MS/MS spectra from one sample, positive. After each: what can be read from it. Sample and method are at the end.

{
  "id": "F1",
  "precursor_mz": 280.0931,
  "ions": {"86.0973": [9, "C5H12N+"], "104.1080": [29, "C5H14NO+ choline"], "112.8956": 3, "132.0761": 3, "136.0484": 11, "152.0207": 4, "154.0597": 3, "162.1120": 7, "164.9300": 3, "166.0825": 5, "169.9874": 4, "170.0344": 5, "176.0422": 5, "221.0200": [100, "C5H11NaO6P+"], "222.0235": 5, "280.0930": [7, "precursor"]}
}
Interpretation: Likely Glycero-3-phosphocholine, C[N+](C)(C)CCOP(=O)([O-])OCC(O)CO (C8H20NO6P, [M+Na]+). Class: Glycerophospholipids. Another ion of the same compound would help confirm this. Confidence 0.78. Observed at 0.2 min.

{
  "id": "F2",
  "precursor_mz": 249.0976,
  "ions": {"114.0678": 11, "118.0873": [11, "C5H12NO2+"], "135.0033": 6, "136.0485": [100, "C4H7N3NaO+"], "137.0514": 5, "140.0698": 3}
}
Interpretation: Likely Carnosine, NCCC(=O)NC(Cc1cnc[nH]1)C(=O)O (C9H14N4O3, [M+Na]+). Another ion of the same compound would help confirm this. Confidence 0.78. Observed at 0.2 min.

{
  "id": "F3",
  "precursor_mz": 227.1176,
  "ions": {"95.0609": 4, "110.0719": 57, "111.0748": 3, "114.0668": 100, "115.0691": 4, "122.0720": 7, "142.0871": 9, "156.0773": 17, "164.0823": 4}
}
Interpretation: Unassigned. Observed at 0.3 min.

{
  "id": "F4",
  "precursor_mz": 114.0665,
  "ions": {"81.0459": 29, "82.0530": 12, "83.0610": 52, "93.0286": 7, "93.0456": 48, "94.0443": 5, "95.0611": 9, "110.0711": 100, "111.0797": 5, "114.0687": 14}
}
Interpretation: Ion formula C4H8N3O+; adduct and structure open. May be an in-source fragment. Much of the strong signal is not assigned to this ion. Observed at 0.3 min.

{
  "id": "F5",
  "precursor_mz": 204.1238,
  "ions": {"84.0807": 4, "85.0290": [100, "C4H5O2+"], "86.0317": 4, "110.0712": 9, "113.0201": 4, "114.0635": 14, "129.0800": 3, "144.1010": 18, "145.0484": 3, "156.0780": 5, "204.1241": [8, "precursor"]}
}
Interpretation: Ion formula probably C9H18NO4+. This spectrum alone may not be enough to confirm it. Confidence 0.70. Observed at 0.3 min.

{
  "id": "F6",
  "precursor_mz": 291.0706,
  "ions": {"86.0971": 4, "127.0387": [4, "C6H7O3+"], "128.1099": 4, "132.1020": 6, "143.0578": 3, "159.0278": [100, "C5H4N4NaO+"], "161.0708": [10, "C9H9N2O+"], "212.1287": 5, "230.1384": 37, "258.1362": 14, "276.1468": 5}
}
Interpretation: Likely Inosine, O=c1nc[nH]c2c1ncn2C1OC(CO)C(O)C1O (C10H12N4O5, [M+Na]+). Class: Purine nucleosides. Confidence 0.76. Observed at 0.4 min.
Structure candidates for C10H12N4O5 [M+Na]+, most likely first: Inosine, O=c1nc[nH]c2c1ncn2C1OC(CO)C(O)C1O: 0.76; none of these: 0.24

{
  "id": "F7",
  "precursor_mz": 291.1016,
  "ions": {"73.0105": [6, "C3H5S+"], "84.0449": [38, "C4H6NO+"], "99.0271": [8, "C5H7S+"], "102.0555": [6, "C4H8NO2+"], "116.0545": 4, "130.0511": [11, "C5H8NO3+"], "145.0317": [100, "C6H9O2S+"], "146.0333": 5, "162.0554": [8, "C9H8NO2+"], "228.0707": [4, "C10H14NO3S+"]}
}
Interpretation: [M+H]+ of C11H18N2O5S; best candidate, uncertain: CC=CSCC(NC(=O)CCC(N)C(=O)O)C(=O)O. Class: Carboxylic acids and derivatives. Confidence 0.64. Observed at 1.0 min.
Structure candidates for C11H18N2O5S [M+H]+, most likely first: CC=CSCC(NC(=O)CCC(N)C(=O)O)C(=O)O: 0.64; none of these: 0.36

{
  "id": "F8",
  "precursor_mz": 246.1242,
  "ions": {"105.0703": [34, "C8H9+"], "114.0424": 6, "114.0667": [100, "C4H8N3O+"], "132.0790": 7, "142.0323": 14, "202.0968": 8, "228.1153": 5, "246.1239": [33, "precursor"]}
}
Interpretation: C13H16N3O2+; most likely C13H15N3O2 as [M+H]+. No structure assigned. Confidence 0.74. Observed at 1.0 min.

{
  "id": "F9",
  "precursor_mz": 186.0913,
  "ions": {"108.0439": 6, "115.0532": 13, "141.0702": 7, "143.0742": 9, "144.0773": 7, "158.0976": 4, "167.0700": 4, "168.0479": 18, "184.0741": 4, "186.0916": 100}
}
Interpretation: C12H12NO+; most likely C12H11NO as [M+H]+. No structure assigned. Observed at 2.7 min.

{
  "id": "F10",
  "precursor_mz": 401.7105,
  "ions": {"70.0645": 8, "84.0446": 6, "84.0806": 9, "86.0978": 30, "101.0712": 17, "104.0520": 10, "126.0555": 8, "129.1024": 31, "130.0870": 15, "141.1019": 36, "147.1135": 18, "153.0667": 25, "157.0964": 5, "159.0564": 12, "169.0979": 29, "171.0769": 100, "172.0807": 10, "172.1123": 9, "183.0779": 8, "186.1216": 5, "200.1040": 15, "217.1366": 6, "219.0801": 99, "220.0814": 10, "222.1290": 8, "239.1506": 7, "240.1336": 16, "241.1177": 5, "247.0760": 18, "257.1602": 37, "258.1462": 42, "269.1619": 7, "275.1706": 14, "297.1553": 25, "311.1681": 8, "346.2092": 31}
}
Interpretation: By mass alone: 172.1123 C12H14N+, 171.0769 C7H11N2O3+, 169.0979 C8H13N2O2+, 147.1135 C6H15N2O2+, 130.0870 C6H12NO2+, 126.0555 C6H8NO2+, 101.0712 C4H9N2O+, 84.0806 C5H10N+, 84.0446 C4H6NO+. Observed at 3.0 min.

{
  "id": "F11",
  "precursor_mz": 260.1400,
  "ions": {"91.0527": 6, "115.0542": [55, "C9H7+"], "116.0564": 5, "117.0701": [15, "C9H9+"], "120.0814": [5, "C8H10N+"], "131.0583": 7, "132.0576": 3, "147.0810": [100, "C10H11O+"], "148.0847": 10, "149.0111": 3, "202.0962": 9, "260.1401": [13, "precursor"]}
}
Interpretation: C14H18N3O2+; most likely C14H17N3O2 as [M+H]+. No structure assigned. Confidence 0.78. Observed at 3.1 min.

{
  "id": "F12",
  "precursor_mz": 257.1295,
  "ions": {"85.0291": [100, "C4H5O2+"], "105.0684": 4, "129.0768": 7, "131.0013": 9, "144.1017": 23, "149.0106": 5, "167.0232": 4, "201.1103": 8, "257.1288": [24, "precursor"]}
}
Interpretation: Ion formula probably C15H17N2O2+. Confidence 0.50. Observed at 3.6 min.

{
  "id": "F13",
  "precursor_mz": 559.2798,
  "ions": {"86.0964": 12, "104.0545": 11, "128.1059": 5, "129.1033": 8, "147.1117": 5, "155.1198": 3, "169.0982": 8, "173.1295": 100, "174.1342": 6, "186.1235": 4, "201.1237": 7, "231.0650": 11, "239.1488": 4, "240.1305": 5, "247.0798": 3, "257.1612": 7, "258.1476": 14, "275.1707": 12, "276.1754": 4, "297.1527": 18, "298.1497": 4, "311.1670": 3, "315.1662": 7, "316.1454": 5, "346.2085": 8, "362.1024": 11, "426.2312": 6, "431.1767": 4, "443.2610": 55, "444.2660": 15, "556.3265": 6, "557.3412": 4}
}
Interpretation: By mass alone: 129.1033 C6H13N2O+, 86.0964 C5H12N+. Observed at 3.6 min.

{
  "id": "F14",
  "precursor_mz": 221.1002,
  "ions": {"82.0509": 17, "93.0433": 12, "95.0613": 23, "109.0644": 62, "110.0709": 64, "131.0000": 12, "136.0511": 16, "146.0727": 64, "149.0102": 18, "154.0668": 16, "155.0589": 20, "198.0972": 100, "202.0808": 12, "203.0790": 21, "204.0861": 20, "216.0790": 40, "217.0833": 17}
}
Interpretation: By mass alone: 110.0709 C5H8N3+, 95.0613 C5H7N2+. Observed at 3.7 min.

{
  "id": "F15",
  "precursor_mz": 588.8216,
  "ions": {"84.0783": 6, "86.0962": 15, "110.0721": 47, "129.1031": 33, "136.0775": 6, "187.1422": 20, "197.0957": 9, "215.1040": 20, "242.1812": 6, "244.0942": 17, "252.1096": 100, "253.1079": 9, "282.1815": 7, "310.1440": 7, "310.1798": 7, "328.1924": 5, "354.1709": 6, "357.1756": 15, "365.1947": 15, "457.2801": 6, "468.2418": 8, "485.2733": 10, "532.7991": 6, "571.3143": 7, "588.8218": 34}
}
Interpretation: By mass alone: 129.1031 C6H13N2O+, 86.0962 C5H12N+. Observed at 3.8 min.

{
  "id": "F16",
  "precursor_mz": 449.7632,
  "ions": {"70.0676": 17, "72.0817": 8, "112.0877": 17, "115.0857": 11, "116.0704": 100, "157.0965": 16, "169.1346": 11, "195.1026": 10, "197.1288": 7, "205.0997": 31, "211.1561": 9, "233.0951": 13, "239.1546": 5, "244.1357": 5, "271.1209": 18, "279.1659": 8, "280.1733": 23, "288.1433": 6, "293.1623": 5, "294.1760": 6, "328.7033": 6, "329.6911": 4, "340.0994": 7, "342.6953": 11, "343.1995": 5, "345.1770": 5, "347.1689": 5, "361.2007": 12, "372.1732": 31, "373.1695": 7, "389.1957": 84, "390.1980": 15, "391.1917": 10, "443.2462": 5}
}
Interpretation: By mass alone: 169.1346 C9H17N2O+, 116.0704 C5H10NO2+, 72.0817 C4H10N+. Observed at 3.8 min.

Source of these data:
Source given for the study: food metagenome
MS platform: maXis
Preparation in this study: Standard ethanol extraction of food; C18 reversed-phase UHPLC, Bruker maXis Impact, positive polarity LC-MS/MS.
Material: Mexican_style_pork_stew_no_potatoes_tomato_based_sauce_mixture_cerdo_guisado_sin_papas
Extract: ethanol
Method: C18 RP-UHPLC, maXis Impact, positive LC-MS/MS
Study: GFOP - Food - Plate13 complex
Tags: Global FoodOmics, GFOP, food, complex foods, metabolome, microbiome
Repository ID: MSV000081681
